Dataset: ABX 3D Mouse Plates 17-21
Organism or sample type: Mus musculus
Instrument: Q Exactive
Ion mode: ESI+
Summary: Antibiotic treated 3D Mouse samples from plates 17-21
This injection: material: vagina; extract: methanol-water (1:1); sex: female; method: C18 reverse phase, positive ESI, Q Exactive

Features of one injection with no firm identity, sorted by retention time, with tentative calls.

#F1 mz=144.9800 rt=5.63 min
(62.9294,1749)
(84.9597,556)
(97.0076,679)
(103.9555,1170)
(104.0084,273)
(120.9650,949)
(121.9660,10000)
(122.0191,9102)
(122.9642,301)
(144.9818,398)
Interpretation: Reads as inorganic or metal-containing ion.

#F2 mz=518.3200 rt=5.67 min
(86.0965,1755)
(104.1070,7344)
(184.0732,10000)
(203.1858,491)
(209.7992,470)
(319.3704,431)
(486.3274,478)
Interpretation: No formula scored well. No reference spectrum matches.

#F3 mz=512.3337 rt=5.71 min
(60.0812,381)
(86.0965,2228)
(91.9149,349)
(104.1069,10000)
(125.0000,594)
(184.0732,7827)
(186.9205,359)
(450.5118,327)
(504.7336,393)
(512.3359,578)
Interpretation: A weak lead: LPC 16:0;O, C24H50NO8P, [M+H]+.
Annotated peaks: 86.0965 C5H12N+ | 104.1069 C5H14NO+ | 125.0000 C2H6O4P+ | 184.0732 C5H15NO4P+ | 512.3359 C24H51NO8P+ (precursor)

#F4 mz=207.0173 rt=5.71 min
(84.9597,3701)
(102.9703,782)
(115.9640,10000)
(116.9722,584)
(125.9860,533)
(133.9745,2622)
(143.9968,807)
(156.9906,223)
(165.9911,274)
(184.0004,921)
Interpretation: Reads as inorganic or metal-containing ion.

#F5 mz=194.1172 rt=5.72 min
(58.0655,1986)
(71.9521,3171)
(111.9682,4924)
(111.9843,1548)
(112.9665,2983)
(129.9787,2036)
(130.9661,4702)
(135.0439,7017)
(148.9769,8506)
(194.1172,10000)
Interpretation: Composition C11H16NO2+; not identified further. Much of the strong signal is not assigned to this ion.

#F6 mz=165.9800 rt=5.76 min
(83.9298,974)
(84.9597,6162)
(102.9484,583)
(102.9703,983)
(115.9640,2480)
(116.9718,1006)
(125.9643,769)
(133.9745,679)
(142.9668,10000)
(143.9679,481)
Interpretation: Reads as inorganic or metal-containing ion.

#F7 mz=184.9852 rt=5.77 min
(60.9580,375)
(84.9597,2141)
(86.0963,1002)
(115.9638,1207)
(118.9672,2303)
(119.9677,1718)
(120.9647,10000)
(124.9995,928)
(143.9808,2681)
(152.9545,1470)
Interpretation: Reads as inorganic or metal-containing ion.

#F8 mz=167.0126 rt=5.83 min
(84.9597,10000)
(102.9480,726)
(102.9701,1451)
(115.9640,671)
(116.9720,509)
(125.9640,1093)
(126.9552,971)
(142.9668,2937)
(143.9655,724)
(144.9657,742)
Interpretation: Reads as inorganic or metal-containing ion.

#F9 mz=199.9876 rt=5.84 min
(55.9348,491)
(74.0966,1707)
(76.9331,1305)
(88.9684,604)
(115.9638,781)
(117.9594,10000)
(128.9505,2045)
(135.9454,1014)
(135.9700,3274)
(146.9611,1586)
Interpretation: Reads as inorganic or metal-containing ion.

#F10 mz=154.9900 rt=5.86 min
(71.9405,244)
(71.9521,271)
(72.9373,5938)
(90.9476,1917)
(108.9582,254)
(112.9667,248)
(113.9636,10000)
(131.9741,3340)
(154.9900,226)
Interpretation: Reads as inorganic or metal-containing ion.

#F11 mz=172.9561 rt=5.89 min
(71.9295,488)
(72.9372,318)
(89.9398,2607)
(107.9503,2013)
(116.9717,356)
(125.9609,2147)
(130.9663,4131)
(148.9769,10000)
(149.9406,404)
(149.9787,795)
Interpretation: Reads as inorganic or metal-containing ion.

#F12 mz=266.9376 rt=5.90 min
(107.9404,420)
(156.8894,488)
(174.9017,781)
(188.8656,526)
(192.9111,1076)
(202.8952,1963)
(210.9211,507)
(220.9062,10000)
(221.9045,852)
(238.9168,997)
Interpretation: Reads as inorganic or metal-containing ion.

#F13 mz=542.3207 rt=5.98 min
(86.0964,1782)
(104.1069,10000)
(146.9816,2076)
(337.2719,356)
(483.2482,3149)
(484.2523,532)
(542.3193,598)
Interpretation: C26H50NNaO7P+; most likely C26H50NO7P as [M+Na]+. No structure assigned.
Annotated peaks: 86.0964 C5H12N+ | 104.1069 C5H14NO+ | 146.9816 C2H5NaO4P+ | 483.2482 C23H41NaO7P+ (loss of C3H9N) | 542.3193 C26H50NNaO7P+ (precursor)

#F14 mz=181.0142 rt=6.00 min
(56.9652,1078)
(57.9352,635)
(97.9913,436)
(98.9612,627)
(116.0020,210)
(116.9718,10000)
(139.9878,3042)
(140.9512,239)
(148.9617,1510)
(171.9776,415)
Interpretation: Reads as inorganic or metal-containing ion.

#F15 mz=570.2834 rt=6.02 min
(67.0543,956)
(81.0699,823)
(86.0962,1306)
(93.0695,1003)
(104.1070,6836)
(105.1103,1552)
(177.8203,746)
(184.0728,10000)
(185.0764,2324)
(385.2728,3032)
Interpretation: A weak lead: LPS 22:6, C28H44NO9P, [M+H]+. A better scan would help confirm this.
Annotated peaks: 67.0543 C5H7+ | 81.0699 C6H9+ | 86.0962 C5H12N+ | 93.0695 C7H9+ | 104.1070 C5H14NO+ | 184.0728 C5H15NO4P+ | 385.2728 C25H37O3+ (loss of C3H8NO6P)

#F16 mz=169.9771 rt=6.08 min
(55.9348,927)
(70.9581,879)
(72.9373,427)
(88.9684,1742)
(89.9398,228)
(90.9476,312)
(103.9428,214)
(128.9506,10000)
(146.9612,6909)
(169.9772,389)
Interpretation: Reads as inorganic or metal-containing ion.

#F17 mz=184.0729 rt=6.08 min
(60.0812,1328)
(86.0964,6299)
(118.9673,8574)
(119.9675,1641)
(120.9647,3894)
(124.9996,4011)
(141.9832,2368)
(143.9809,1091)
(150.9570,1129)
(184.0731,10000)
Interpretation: Composition C5H15NO4P+; not identified further.

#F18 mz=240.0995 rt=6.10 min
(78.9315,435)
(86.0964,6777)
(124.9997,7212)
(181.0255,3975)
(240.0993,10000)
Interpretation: Tentatively C[N+](C)(C)CCOP(=O)(O)OCCC=O or a related isomer (C8H19NO5P, [M]+).
Annotated peaks: 86.0964 C5H12N+ (loss of C3H7O5P) | 124.9997 C2H6O4P+ (loss of C6H13NO) | 181.0255 C5H10O5P+ (loss of C3H9N) | 240.0993 C8H19NO5P+ (precursor)
Candidates, with the chance of each: Glycero-3-phosphocholine, C[N+](C)(C)CCOP(=O)([O-])OCC(O)CO as [M+H-H2O]+: 0.30 | C[N+](C)(C)CCOP(=O)(O)OCCC=O as [M]+: 0.21 | C[N+](C)(C)CCOP(=O)([O-])OCC1CO1 as [M+H]+: 0.06 | 2-oxopropyl 2-(trimethylazaniumyl)ethyl phosphate, CC(=O)COP(=O)([O-])OCC[N+](C)(C)C as [M]+: 0.06 | not listed: 0.37

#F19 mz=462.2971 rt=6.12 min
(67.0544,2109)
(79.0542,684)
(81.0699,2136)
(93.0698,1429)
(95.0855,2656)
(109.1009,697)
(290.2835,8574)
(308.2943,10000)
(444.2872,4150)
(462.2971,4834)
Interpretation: Likely the lipid LPE O-18:3 (C23H44NO6P, [M+H]+).
Annotated peaks: 67.0544 C5H7+ | 79.0542 C6H7+ | 81.0699 C6H9+ | 93.0698 C7H9+ | 95.0855 C7H11+ | 109.1009 C8H13+ | 290.2835 C20H36N+ (loss of C3H9O6P) | 308.2943 C20H38NO+ (loss of C3H7O5P) | 444.2872 C23H43NO5P+ (loss of H2O) | 462.2971 C23H45NO6P+ (precursor)

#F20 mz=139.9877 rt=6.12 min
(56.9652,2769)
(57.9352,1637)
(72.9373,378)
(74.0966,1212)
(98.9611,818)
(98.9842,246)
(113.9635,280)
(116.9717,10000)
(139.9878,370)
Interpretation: Reads as inorganic or metal-containing ion.

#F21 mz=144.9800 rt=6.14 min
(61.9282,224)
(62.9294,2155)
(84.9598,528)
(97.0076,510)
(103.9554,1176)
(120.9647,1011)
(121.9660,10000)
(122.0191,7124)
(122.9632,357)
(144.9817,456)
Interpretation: Reads as inorganic or metal-containing ion.

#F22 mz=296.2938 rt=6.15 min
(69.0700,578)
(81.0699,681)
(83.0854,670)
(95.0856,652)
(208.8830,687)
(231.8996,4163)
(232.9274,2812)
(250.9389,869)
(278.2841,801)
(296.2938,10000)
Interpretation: Best ion formula, uncertain: C19H38NO+. The call may need more than this one scan.

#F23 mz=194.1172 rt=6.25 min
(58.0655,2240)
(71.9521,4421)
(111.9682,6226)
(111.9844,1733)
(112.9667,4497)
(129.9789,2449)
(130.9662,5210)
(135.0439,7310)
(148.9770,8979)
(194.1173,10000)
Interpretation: Composition C11H16NO2+; not identified further. Much of the strong signal is not assigned to this ion.

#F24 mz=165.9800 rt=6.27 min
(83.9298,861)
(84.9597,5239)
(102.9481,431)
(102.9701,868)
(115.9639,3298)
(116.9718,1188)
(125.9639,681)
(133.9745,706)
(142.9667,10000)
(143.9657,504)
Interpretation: Reads as inorganic or metal-containing ion.

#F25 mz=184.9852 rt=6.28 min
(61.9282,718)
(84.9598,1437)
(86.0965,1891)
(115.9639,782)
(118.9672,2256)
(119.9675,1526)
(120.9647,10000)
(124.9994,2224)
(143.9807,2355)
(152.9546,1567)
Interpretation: Reads as inorganic or metal-containing ion.

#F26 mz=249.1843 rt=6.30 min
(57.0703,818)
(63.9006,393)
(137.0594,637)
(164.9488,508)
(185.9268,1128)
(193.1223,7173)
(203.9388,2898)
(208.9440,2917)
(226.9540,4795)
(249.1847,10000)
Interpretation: Likely 3',5'-Bis(tert-butyl)-4'-hydroxyacetophenone, CC(=O)c1cc(C(C)(C)C)c(O)c(C(C)(C)C)c1 (C16H24O2, [M+H]+).

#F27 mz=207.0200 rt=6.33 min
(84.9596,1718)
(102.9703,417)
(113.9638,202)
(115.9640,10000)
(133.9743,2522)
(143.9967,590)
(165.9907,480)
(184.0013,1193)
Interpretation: Reads as inorganic or metal-containing ion.

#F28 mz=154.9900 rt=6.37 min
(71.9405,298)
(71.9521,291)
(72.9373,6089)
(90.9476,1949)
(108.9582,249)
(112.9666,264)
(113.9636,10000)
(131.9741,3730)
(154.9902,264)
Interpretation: Reads as inorganic or metal-containing ion.

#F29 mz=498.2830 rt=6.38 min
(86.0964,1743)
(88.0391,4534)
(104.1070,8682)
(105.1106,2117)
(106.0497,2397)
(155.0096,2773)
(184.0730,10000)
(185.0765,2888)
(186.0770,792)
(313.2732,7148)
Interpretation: Likely the lipid LPS 16:0 (C22H44NO9P, [M+H]+). A better scan would help confirm this.
Annotated peaks: 86.0964 C5H12N+ | 88.0391 C3H6NO2+ | 104.1070 C5H14NO+ | 106.0497 C3H8NO3+ | 155.0096 C3H8O5P+ | 184.0730 C5H15NO4P+ | 313.2732 C19H37O3+ (loss of C3H8NO6P)

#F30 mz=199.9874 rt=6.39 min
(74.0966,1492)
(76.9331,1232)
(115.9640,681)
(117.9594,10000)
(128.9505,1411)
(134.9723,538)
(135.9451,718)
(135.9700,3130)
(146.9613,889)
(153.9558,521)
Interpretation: Reads as inorganic or metal-containing ion.

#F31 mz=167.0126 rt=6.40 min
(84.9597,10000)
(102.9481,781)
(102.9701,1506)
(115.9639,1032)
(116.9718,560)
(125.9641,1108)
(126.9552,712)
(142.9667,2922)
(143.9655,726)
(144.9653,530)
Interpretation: Reads as inorganic or metal-containing ion.

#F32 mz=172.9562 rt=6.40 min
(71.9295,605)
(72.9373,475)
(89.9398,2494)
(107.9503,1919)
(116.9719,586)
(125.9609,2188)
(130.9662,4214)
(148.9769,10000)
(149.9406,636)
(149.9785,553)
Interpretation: Reads as inorganic or metal-containing ion.

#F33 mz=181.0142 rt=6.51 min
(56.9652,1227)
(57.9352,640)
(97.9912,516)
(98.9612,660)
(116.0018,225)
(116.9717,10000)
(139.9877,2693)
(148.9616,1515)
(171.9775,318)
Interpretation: Reads as inorganic or metal-containing ion.

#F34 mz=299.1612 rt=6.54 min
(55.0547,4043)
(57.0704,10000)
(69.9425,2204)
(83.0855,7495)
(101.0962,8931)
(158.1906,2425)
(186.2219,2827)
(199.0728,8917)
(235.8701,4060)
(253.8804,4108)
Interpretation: Likely Bis(2-butoxyethyl) hydrogen phosphate, CCCCOCCOP(=O)(O)OCCOCCCC (C12H27O6P, [M+H]+). Class: Organic phosphoric acids and derivatives.
Annotated peaks: 55.0547 C4H7+ | 57.0704 C4H9+ (piece *CCCC) | 83.0855 C6H11+ | 101.0962 C6H13O+ (piece *CCOCCCC) | 199.0728 C6H16O5P+ (piece *OP(=O)(O)OCCOCCCC)
Candidates for C12H27O6P [M+H]+, with the chance of each: Bis(2-butoxyethyl) hydrogen phosphate, CCCCOCCOP(=O)(O)OCCOCCCC: 0.87 | not listed: 0.13
